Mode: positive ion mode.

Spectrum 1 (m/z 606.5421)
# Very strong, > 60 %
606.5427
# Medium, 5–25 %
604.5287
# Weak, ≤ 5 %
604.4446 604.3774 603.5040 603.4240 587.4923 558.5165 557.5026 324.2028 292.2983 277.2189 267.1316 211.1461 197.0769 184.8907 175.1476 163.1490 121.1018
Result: Composition C36H73NNaO4+; not identified further. This ion alone may not settle the call. RT 9.7 min.

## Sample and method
Organism or sample type: Homo sapiens
Mass spectrometer: maXis
Preparation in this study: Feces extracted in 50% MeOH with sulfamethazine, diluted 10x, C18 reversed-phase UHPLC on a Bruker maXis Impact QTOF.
Run details: treatment: no buffer; clinical group: HIV infection with opioid and methamphetamine addiction; method: C18 RP-UHPLC, Bruker maXis Impact; extract: 50% methanol; material: feces
Dataset: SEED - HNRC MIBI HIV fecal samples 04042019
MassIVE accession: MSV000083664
